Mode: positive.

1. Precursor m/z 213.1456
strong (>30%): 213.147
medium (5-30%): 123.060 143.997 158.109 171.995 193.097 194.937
Best ion formula, uncertain: C10H22NaO3+. Another ion of the same compound would help confirm this. Observed at 239 s.

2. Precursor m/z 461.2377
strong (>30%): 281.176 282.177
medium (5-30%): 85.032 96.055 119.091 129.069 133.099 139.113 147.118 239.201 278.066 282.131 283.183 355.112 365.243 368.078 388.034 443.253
Best ion formula, uncertain: C22H37O10+. Observed at 227 s.

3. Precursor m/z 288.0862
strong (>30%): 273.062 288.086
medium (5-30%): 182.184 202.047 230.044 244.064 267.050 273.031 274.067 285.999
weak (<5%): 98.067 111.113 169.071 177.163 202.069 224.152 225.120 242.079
Best ion formula, uncertain: C15H14NO5+. Observed at 252 s.

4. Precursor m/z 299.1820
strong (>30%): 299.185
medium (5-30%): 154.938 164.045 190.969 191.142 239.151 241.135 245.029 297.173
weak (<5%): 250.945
Best ion formula, uncertain: C16H27O5+. This scan alone may not settle the call. Observed at 238 s.

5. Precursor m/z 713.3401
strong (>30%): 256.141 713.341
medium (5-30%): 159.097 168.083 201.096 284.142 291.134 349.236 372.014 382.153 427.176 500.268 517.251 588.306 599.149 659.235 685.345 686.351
Ion C37H45N8O7+, likely [M+H]+ of C37H44N8O7; structure open. This scan alone may not settle the call. (p = 0.93). Observed at 239 s.
Structure candidates for C37H44N8O7 [M+H]+, most likely first: CC1NC(=O)CNC(=O)CNC(=O)C(Cc2ccccc2)NC(=O)C(Cc2c[nH]c3ccccc23)NC(=O)C2CCCN2C(=O)C2CCCN2C1=O (in silico) 0.19; none of these 0.81
Fragment ions: 201.096: C7H13N4O3+; 685.345: C36H45N8O6+ (loss of CO); 713.341: precursor

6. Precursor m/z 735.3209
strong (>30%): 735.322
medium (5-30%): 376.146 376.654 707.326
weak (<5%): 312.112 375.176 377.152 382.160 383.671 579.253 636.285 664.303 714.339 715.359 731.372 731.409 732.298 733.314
[M+Na]+ of C37H44N8O7; a weak lead is Citrusin II, CC1NC(=O)C2CCCN2C(=O)CNC(=O)CNC(=O)C(Cc2c[nH]c3ccccc23)NC(=O)C(Cc2ccccc2)NC(=O)C2CCCN2C1=O or something close to it. This scan alone may not settle the call. (p = 0.51). Observed at 234 s.
Fragment ions: 707.326: C36H44N8NaO6+ (loss of CO); 735.322: precursor

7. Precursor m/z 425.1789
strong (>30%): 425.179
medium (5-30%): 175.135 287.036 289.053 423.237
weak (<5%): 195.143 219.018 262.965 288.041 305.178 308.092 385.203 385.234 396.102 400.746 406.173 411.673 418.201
The ion is C19H30NaO9+. This scan alone may not settle the call. Observed at 248 s.

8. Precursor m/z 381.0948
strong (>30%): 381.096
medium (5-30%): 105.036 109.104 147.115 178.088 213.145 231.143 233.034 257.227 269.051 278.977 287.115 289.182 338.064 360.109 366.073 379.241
Best ion formula, uncertain: C19H18NaO7+. This scan alone may not settle the call. Much of the strong signal is not assigned to this ion. Observed at 242 s.

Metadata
Organism: Citrus sinensis
MS platform: maXis 4G
Extract: ethanol (100%)
Material: leaf
Title: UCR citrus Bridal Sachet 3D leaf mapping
